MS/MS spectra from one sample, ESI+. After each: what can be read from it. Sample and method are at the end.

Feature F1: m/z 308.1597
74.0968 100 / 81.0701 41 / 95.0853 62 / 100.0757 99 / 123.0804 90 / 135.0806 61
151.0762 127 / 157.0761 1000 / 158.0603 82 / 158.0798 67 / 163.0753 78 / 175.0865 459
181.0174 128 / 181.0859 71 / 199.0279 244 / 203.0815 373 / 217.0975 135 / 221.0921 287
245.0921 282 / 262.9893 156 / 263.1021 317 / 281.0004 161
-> Ranked ion formulas (unconfirmed): C15H22N3O4+ 0.18. Precursor loses C2H7N to 263.1021, C3H9NO2 to 217.0975. Small ions: 157.0761 C10H9N2+, 135.0806 C9H11O+, 123.0804 C8H11O+, 100.0757 C5H10NO+, 95.0853 C7H11+, 74.0968 C4H12N+. tR 1.9 min.

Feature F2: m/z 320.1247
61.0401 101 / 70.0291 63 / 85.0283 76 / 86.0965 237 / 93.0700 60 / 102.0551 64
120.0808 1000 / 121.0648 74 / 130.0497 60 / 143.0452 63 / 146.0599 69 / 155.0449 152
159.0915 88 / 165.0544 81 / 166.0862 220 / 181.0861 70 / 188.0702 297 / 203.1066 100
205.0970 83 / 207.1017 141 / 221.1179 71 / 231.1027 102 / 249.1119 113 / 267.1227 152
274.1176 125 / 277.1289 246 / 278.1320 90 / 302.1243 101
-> Tentatively aspartyltryptophan, NC(CC(=O)O)C(=O)NC(Cc1c[nH]c2ccccc12)C(=O)O or a related isomer (C15H17N3O5, [M+H]+). Class: Carboxylic acids and derivatives. (p = 0.50). tR 2.0 min.
Chance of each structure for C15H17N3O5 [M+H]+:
- aspartyltryptophan, NC(CC(=O)O)C(=O)NC(Cc1c[nH]c2ccccc12)C(=O)O, p=19%
- other, p=81%
Peak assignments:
- 274.1176: C14H16N3O3+ loss of CH2O2
- 267.1227: C12H17N3O4+•
- 249.1119: C14H17O4+ loss of CHN3O
- 231.1027: C14H15O3+ loss of CH3N3O2
- 221.1179: C13H17O3+ loss of C2HN3O2
- 207.1017: C12H15O3+ loss of C3H3N3O2
- 205.0970: C11H13N2O2+ loss of C4H5NO3
- 203.1066: C13H15O2+ loss of C2H3N3O3
- 188.0702: C11H10NO2+ loss of C4H8N2O3
- 181.0861: C10H13O3+ loss of C5H5N3O2
- 166.0862: C9H12NO2+ loss of C6H6N2O3
- 165.0544: C9H9O3+ loss of C6H9N3O2
- 159.0915: C10H11N2+ loss of C5H7NO5
- 155.0449: C6H7N2O3+ loss of C9H11NO2
- 146.0599: C9H8NO+ loss of C6H10N2O4
- 143.0452: C5H7N2O3+ loss of C10H11NO2
- 130.0497: C5H8NO3+ loss of C10H10N2O2
- 121.0648: C8H9O+ loss of C7H9N3O4
- 120.0808: C8H10N+
- 102.0551: C4H8NO2+
- 93.0700: C7H9+
- 86.0965: C5H12N+
- 85.0283: C4H5O2+
- 70.0291: C3H4NO+

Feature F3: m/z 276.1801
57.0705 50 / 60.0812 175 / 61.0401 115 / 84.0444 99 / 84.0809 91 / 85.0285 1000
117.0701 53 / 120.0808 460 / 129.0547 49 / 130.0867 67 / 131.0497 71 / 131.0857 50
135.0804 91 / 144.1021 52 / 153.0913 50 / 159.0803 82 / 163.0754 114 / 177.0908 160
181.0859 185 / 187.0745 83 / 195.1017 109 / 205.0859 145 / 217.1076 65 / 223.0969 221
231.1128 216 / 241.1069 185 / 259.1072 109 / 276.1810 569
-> Best ion formula, uncertain: C13H26NO5+. (p = 0.63). tR 2.0 min.
Peak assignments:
- 276.1810: precursor
- 217.1076: C10H17O5+ loss of C3H9N
- 195.1017: C11H15O3+ loss of C2H11NO2
- 181.0859: C10H13O3+ loss of C3H13NO2
- 177.0908: C11H13O2+ loss of C2H13NO3
- 163.0754: C10H11O2+ loss of C3H15NO3
- 159.0803: C11H11O+ loss of C2H15NO4
- 144.1021: C7H14NO2+ loss of C6H12O3
- 135.0804: C9H11O+ loss of C4H15NO4
- 131.0857: C10H11+ loss of C3H15NO5
- 131.0497: C9H7O+ loss of C4H19NO4
- 130.0867: C6H12NO2+ loss of C7H14O3
- 129.0547: C6H9O3+ loss of C7H17NO2
- 120.0808: C8H10N+ loss of C5H16O5
- 117.0701: C9H9+ loss of C4H17NO5
- 85.0285: C4H5O2+ loss of C9H21NO3
- 84.0809: C5H10N+ loss of C8H16O5
- 84.0444: C4H6NO+ loss of C9H20O4
- 60.0812: C3H10N+
- 57.0705: C4H9+

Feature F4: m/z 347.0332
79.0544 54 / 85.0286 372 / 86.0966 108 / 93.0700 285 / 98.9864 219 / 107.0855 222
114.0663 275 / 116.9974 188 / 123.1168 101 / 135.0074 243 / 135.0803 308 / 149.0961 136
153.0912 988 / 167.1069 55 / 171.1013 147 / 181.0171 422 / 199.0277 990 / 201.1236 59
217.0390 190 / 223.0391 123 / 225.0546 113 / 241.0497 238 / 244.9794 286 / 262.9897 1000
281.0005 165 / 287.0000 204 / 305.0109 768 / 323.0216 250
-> Small ions: 123.1168 C9H15+, 107.0855 C8H11+, 93.0700 C7H9+, 86.0966 C5H12N+, 85.0286 C4H5O2+, 79.0544 C6H7+. tR 2.0 min.

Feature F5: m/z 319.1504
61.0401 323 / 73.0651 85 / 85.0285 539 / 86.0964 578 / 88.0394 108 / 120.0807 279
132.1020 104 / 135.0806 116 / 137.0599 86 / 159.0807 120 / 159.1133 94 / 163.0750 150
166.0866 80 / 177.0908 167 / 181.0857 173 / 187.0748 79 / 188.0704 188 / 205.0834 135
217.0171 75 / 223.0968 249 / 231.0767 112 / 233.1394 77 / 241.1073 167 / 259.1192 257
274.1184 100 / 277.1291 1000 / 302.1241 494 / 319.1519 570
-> Best ion formula, uncertain: C13H23N2O7+. The call may need more than this one scan. (p = 0.58). tR 2.0 min.
Peak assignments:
- 319.1519: precursor
- 302.1241: C13H20NO7+ loss of NH3
- 277.1291: C12H21O7+ loss of CH2N2
- 241.1073: C12H17O5+ loss of CH6N2O2
- 233.1394: C11H21O5+ loss of C2H2N2O2
- 231.0767: C12H11N2O3+ loss of CH12O4
- 223.0968: C12H15O4+ loss of CH8N2O3
- 188.0704: C11H10NO2+ loss of C2H13NO5
- 187.0748: C12H11O2+ loss of CH12N2O5
- 181.0857: C10H13O3+ loss of C3H10N2O4
- 177.0908: C11H13O2+ loss of C2H10N2O5
- 166.0866: C9H12NO2+ loss of C4H11NO5
- 163.0750: C10H11O2+ loss of C3H12N2O5
- 159.1133: C7H15N2O2+ loss of C6H8O5
- 159.0807: C11H11O+ loss of C2H12N2O6
- 137.0599: C8H9O2+ loss of C5H14N2O5
- 135.0806: C9H11O+ loss of C4H12N2O6
- 132.1020: C6H14NO2+ loss of C7H9NO5
- 120.0807: C8H10N+ loss of C5H13NO7
- 88.0394: C3H6NO2+
- 86.0964: C5H12N+
- 85.0285: C4H5O2+
- 73.0651: C4H9O+

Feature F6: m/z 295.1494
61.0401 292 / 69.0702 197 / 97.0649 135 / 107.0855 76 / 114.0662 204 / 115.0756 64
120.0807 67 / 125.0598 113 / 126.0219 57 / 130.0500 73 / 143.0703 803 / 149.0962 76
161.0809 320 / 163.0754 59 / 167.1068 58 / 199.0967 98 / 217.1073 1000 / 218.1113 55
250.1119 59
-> Best ion formula, uncertain: C11H23N2O7+. The call may need more than this one scan. (p = 0.78). tR 2.0 min.
Peak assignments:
- 217.1073: C10H17O5+ loss of CH6N2O2
- 199.0967: C10H15O4+ loss of CH8N2O3
- 167.1068: C10H15O2+ loss of CH8N2O5
- 163.0754: C10H11O2+ loss of CH12N2O5
- 161.0809: C7H13O4+ loss of C4H10N2O3
- 149.0962: C10H13O+ loss of CH10N2O6
- 143.0703: C7H11O3+ loss of C4H12N2O4
- 130.0500: C5H8NO3+ loss of C6H15NO4
- 125.0598: C7H9O2+ loss of C4H14N2O5
- 120.0807: C8H10N+ loss of C3H13NO7
- 115.0756: C6H11O2+ loss of C5H12N2O5
- 107.0855: C8H11+ loss of C3H12N2O7
- 97.0649: C6H9O+ loss of C5H14N2O6
- 69.0702: C5H9+

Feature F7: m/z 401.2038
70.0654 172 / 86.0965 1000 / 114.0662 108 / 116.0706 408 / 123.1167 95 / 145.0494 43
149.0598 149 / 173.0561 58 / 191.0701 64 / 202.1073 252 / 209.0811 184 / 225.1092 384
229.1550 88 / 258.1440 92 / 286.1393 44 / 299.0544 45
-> Ion C17H29N4O7+, likely [M+H]+ of C17H28N4O7; structure open. (p = 0.84). tR 2.0 min.
Peak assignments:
- 286.1393: C12H20N3O5+ loss of C5H9NO2
- 258.1440: C11H20N3O4+ loss of C6H9NO3
- 229.1550: C11H21N2O3+ loss of C6H8N2O4
- 225.1092: C7H17N2O6+ loss of C10H12N2O
- 202.1073: C9H16NO4+ loss of C8H13N3O3
- 191.0701: C11H11O3+
- 173.0561: C6H9N2O4+
- 149.0598: C9H9O2+
- 145.0494: C6H9O4+
- 123.1167: C9H15+
- 116.0706: C5H10NO2+
- 114.0662: C4H8N3O+
- 86.0965: C5H12N+
- 70.0654: C4H8N+

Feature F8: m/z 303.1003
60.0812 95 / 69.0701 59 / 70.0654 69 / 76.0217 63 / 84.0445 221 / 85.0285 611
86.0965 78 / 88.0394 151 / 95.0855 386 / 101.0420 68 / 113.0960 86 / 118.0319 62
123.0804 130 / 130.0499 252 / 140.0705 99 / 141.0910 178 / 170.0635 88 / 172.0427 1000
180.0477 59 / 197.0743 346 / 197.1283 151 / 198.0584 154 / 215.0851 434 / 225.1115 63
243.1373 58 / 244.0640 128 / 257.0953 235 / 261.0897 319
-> Ion C12H19N2O5S+, likely [M+H]+ of C12H18N2O5S; structure open. Class: Carboxylic acids and derivatives. (p = 0.88). tR 2.0 min.
Peak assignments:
- 261.0897: C10H17N2O4S+ loss of C2H2O
- 257.0953: C11H17N2O3S+ loss of CH2O2
- 244.0640: C10H14NO4S+ loss of C2H5NO
- 225.1115: C12H17O4+ loss of H2N2OS
- 215.0851: C9H15N2O2S+ loss of C3H4O3
- 198.0584: C9H12NO2S+ loss of C3H7NO3
- 197.1283: C10H17N2O2+ loss of C2H2O3S
- 197.0743: C9H13N2OS+ loss of C3H6O4
- 180.0477: C9H10NOS+ loss of C3H9NO4
- 172.0427: C7H10NO2S+ loss of C5H9NO3
- 170.0635: C8H12NOS+ loss of C4H7NO4
- 141.0910: C8H13O2+ loss of C4H6N2O3S
- 140.0705: C7H10NO2+ loss of C5H9NO3S
- 130.0499: C5H8NO3+ loss of C7H11NO2S
- 123.0804: C8H11O+ loss of C4H8N2O4S
- 118.0319: C4H8NOS+ loss of C8H11NO4
- 113.0960: C7H13O+ loss of C5H6N2O4S
- 101.0420: C5H9S+
- 95.0855: C7H11+
- 88.0394: C3H6NO2+
- 86.0965: C5H12N+
- 85.0285: C4H5O2+
- 84.0445: C4H6NO+
- 76.0217: C2H6NS+
- 70.0654: C4H8N+
- 69.0701: C5H9+
- 60.0812: C3H10N+

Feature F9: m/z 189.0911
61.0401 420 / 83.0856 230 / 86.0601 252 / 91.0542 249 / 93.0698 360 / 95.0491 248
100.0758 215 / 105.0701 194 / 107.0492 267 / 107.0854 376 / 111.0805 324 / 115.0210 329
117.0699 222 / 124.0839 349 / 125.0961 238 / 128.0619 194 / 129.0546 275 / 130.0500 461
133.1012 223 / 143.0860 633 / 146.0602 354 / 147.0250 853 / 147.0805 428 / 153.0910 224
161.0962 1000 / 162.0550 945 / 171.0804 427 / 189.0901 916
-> Best ion formula, uncertain: C12H13O2+. (p = 0.87). tR 2.0 min.
Chance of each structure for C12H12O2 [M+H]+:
- 2,2-dimethyl-2h-chromene-6-carbaldehyde, CC1(C)C=Cc2cc(C=O)ccc2O1, p=10%
- other, p=90%
Peak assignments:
- 189.0901: precursor
- 171.0804: C12H11O+ loss of H2O
- 161.0962: C11H13O+ loss of CO
- 147.0805: C10H11O+ loss of C2H2O
- 143.0860: C11H11+ loss of CH2O2
- 133.1012: C10H13+ loss of C2O2
- 128.0619: C10H8+•
- 117.0699: C9H9+ loss of C3H4O2
- 107.0854: C8H11+ loss of C4H2O2
- 107.0492: C7H7O+ loss of C5H6O
- 105.0701: C8H9+ loss of C4H4O2
- 95.0491: C6H7O+ loss of C6H6O
- 93.0698: C7H9+ loss of C5H4O2
- 91.0542: C7H7+ loss of C5H6O2

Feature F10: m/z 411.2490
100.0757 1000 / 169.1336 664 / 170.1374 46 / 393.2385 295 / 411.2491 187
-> Best ion formula, uncertain: C21H35N2O6+. (p = 0.53). tR 2.0 min.
Peak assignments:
- 411.2491: precursor
- 393.2385: C21H33N2O5+ loss of H2O
- 169.1336: C9H17N2O+
- 100.0757: C5H10NO+

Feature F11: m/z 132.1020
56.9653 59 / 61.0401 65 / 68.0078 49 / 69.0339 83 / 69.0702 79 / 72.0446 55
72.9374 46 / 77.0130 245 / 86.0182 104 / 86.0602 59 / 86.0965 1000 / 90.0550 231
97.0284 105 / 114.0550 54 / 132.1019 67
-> Ion C6H14NO2+, likely [M+H]+ of C6H13NO2; structure open. Class: Carboxylic acids and derivatives. (p = 0.90). tR 2.0 min.
Peak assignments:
- 132.1019: precursor
- 90.0550: C3H8NO2+ loss of C3H6
- 86.0965: C5H12N+ loss of CH2O2
- 86.0602: C4H8NO+ loss of C2H6O
- 72.0446: C3H6NO+ loss of C3H8O
- 69.0702: C5H9+ loss of CH5NO2
- 69.0339: C4H5O+ loss of C2H9NO

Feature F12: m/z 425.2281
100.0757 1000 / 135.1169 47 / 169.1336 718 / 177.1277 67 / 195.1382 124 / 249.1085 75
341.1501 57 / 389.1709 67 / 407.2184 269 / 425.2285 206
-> Ranked ion formulas (unconfirmed): C21H33N2O7+ 0.83. The first would be C21H32N2O7 as [M+H]+. If C21H33N2O7+: fragment formulas: 407.2184 C21H31N2O6+, 341.1501 C19H21N2O4+, 249.1085 C9H17N2O6+, 195.1382 C12H19O2+, 177.1277 C12H17O+, 169.1336 C9H17N2O+, 135.1169 C10H15+, 100.0757 C5H10NO+. Precursor loses H2O to 407.2184. tR 2.0 min.

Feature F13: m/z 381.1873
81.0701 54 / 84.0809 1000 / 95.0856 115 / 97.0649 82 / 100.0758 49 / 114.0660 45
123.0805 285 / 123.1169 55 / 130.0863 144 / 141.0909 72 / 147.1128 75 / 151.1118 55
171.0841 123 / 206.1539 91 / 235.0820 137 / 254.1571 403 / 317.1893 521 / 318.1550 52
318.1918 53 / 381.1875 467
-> Ranked ion formulas (unconfirmed): C16H33N2O4S2+ 0.31. Small ions: 151.1118 C10H15O+, 147.1128 C6H15N2O2+, 130.0863 C6H12NO2+, 123.1169 C9H15+, 123.0805 C8H11O+, 97.0649 C6H9O+, 95.0856 C7H11+, 84.0809 C5H10N+, 81.0701 C6H9+. tR 2.0 min.

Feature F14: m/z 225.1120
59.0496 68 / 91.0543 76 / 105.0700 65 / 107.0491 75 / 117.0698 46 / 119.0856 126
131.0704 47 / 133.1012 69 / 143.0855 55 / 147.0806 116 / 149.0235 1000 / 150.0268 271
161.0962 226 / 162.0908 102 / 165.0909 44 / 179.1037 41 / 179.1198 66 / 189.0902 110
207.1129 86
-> Composition C12H17O4+; not identified further. A better scan would help confirm this. Some main peaks are unassigned, so the spectrum may be mixed. tR 2.0 min.

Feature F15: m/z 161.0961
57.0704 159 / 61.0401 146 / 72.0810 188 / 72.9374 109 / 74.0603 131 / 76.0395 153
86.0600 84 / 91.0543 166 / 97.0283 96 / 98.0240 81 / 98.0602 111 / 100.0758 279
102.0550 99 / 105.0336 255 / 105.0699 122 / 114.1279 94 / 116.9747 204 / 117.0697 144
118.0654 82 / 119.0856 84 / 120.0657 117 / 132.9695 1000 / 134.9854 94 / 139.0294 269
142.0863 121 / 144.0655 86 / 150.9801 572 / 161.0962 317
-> Best ion formula, uncertain: C11H13O+. Some main peaks are unassigned, so the spectrum may be mixed. tR 2.1 min.

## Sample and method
Organism or sample type: Homo sapiens
Mass spectrometer: Q Exactive
This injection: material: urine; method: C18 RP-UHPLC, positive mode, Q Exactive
Data set: IIN - Seed Urine Data
